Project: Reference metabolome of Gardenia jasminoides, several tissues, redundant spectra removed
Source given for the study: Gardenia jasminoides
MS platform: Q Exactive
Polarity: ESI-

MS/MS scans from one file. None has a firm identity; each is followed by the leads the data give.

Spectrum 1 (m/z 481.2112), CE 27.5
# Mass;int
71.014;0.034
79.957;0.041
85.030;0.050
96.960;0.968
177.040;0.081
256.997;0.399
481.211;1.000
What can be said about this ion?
By mass alone: 85.030 C4H5O2-. Ranked ion formulas (unconfirmed): C21H37O10S- (89% of fragment height).

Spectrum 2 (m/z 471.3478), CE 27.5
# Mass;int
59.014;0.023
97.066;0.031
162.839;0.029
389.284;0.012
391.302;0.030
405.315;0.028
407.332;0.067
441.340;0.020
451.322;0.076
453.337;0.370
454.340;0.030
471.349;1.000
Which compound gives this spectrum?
[M-H]- of C30H48O4; a weak lead is Pomolic acid, CC1CCC2(C(=O)O)CCC3(C)C(=CCC4C5(C)CCC(O)C(C)(C)C5CCC43C)C2C1(C)O or something close to it. Class: Prenol lipids. Confidence 0.65.
Peaks:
  m/z 59.014 C2H3O2-
  m/z 97.066 C6H9O-
  m/z 391.302 C28H39O- (loss of C2H8O3)
  m/z 407.332 C29H43O- (loss of CH2O2 + H2O)
  m/z 441.340 C29H45O3- (loss of CH2O)
  m/z 453.337 C30H45O3- (loss of H2O)
  m/z 471.349 C30H47O4- precursor
Candidates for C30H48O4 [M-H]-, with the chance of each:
  Pomolic acid, CC1CCC2(C(=O)O)CCC3(C)C(=CCC4C5(C)CCC(O)C(C)(C)C5CCC43C)C2C1(C)O 0.18
  CC1CCC2(C(=O)O)CC(O)C3(C)C(=CCC4C5(C)CCC(O)C(C)(C)C5CCC43C)C2C1C 0.10
  Siaresinol, CC1(C)CCC2(C(=O)O)CCC3(C)C(=CCC4C5(C)CCC(O)C(C)(C)C5CCC43C)C2C1O 0.05
  Lycernuic acid A, CC12CCC3C(C)(CCC(O)C3(C)C(=O)O)C1CCC1C(=CCC3C(C)(C)C(O)CCC13C)C2 0.04
  not listed 0.63

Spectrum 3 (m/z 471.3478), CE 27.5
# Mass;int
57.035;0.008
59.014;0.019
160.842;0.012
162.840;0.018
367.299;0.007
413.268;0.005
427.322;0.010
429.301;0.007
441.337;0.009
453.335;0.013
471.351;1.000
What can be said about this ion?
Ion formula C30H47O4-; adduct and structure open.

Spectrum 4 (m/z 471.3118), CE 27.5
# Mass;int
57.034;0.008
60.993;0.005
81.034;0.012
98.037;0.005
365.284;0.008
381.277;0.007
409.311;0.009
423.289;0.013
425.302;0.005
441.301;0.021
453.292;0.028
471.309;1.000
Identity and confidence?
Losses from the precursor: CH2O to 441.301. By mass alone: 57.034 C3H5O-.

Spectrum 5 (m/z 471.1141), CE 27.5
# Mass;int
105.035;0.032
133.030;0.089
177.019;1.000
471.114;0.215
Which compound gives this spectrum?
[M-H]- of C20H24O13; a weak lead is O=c1ccc2cc(OC3OC(COC4OCC(O)(CO)C4O)C(O)C(O)C3O)c(O)cc2o1 or something close to it. Class: Coumarins and derivatives. Confidence 0.52.
Peaks:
  m/z 133.030 C8H5O2-
  m/z 177.019 C9H5O4-
  m/z 471.114 C20H23O13- precursor
Candidates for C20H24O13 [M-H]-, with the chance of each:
  O=c1ccc2cc(OC3OC(COC4OCC(O)(CO)C4O)C(O)C(O)C3O)c(O)cc2o1 0.07
  O=c1ccc2cc(O)c(OC3OC(COC4OCC(O)(CO)C4O)C(O)C(O)C3O)cc2o1 0.04
  not listed 0.89

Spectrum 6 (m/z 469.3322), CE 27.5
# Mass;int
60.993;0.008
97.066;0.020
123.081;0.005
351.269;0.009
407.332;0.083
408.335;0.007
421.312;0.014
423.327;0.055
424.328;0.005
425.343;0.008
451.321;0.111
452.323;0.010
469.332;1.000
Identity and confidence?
Ion formula C30H45O4-; adduct and structure open.

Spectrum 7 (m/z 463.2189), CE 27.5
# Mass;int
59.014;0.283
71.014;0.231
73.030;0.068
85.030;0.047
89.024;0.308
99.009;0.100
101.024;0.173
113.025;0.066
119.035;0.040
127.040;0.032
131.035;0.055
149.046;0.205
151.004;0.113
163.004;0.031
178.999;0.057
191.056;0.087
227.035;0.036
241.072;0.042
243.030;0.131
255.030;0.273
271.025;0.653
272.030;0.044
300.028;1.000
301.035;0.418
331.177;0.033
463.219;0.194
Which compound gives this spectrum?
C21H35O11-; most likely C21H36O11 as [M-H]-. No structure assigned.

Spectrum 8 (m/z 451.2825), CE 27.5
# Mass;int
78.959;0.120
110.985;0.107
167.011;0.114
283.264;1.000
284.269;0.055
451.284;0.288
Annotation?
[M-H]- of C22H45O7P; probably CCCCCCCCCCCCCCCCCC(=O)OCC(O)COP(=O)(O)OC or a near isomer. Class: Glycerophospholipids. Confidence 0.72.
Peaks:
  m/z 78.959 O3P-
  m/z 110.985 CH4O4P-
  m/z 167.011 C4H8O5P-
  m/z 283.264 C18H35O2-
  m/z 451.284 C22H44O7P- precursor
Candidates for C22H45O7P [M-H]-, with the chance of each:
  CCCCCCCCCCCCCCCCCC(=O)OCC(O)COP(=O)(O)OC 0.72
  CCCCCCCCCCCCCCCCCC(=O)OC(CO)COP(=O)(O)OC (in silico) 0.03
  not listed 0.25
